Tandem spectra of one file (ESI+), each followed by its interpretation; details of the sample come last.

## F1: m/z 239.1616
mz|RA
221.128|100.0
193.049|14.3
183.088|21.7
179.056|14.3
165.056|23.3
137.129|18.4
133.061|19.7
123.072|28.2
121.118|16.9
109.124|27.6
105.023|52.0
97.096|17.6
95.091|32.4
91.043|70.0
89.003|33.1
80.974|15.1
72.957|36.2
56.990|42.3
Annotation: Unknown. RT 11.3 min.

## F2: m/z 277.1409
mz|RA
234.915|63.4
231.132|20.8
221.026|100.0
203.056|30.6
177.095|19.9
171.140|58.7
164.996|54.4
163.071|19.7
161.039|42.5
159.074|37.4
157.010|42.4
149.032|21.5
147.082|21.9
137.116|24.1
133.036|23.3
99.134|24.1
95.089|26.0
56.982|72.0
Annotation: Tentative composition C14H22NaO4+. This ion alone may not settle the call. Much of the strong signal is not assigned to this ion. RT 11.3 min.

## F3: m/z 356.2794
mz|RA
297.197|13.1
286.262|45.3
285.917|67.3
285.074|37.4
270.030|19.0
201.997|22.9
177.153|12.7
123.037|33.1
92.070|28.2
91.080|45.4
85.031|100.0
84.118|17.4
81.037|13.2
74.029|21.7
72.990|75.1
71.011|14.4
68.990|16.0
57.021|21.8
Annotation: Tentative composition C20H38NO4+. Much of the strong signal is not assigned to this ion. RT 11.3 min.

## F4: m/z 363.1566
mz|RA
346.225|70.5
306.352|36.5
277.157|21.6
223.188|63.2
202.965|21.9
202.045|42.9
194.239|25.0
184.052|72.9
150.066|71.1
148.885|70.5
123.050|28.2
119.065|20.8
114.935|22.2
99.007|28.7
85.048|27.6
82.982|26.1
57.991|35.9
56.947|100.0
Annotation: Tentative composition C21H24NaO4+. This ion alone may not settle the call. Much of the strong signal is not assigned to this ion. RT 11.3 min.

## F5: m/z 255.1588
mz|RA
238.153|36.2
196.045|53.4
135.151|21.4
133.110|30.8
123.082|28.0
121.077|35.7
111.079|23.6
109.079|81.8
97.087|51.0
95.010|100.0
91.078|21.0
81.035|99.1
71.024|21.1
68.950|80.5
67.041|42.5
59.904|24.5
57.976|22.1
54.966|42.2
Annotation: Tentative composition C14H23O4+. This ion alone may not settle the call. Much of the strong signal is not assigned to this ion. RT 11.3 min.

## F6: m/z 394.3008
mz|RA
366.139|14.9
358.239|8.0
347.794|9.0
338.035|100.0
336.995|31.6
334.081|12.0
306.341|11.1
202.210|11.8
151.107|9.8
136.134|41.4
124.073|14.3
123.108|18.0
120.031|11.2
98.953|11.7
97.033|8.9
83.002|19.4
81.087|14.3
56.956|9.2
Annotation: Unknown. RT 11.3 min.

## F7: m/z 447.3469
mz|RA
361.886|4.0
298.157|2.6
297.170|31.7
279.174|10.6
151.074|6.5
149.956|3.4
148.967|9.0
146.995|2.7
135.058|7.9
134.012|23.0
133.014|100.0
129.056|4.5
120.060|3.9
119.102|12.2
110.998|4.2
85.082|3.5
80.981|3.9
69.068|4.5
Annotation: Tentative composition C28H47O4+. This scan alone may not settle the call. Much of the strong signal is not assigned to this ion. RT 11.3 min.

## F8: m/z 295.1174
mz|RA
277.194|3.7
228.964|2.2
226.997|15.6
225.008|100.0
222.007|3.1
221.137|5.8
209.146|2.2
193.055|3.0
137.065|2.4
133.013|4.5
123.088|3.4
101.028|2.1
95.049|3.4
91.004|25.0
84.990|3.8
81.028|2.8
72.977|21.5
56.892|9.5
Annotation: Likely siloxane background ion. This scan alone may not settle the call. RT 11.3 min.

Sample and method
Species: Homo sapiens
Acquired on: Orbitrap Eclipse
Study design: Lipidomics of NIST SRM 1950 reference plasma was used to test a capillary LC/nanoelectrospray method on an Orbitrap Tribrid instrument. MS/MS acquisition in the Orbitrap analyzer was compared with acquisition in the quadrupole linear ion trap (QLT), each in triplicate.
Sample: method: MS/MS in quadrupole linear ion trap; material: plasma (NIST SRM 1950 reference material)
Data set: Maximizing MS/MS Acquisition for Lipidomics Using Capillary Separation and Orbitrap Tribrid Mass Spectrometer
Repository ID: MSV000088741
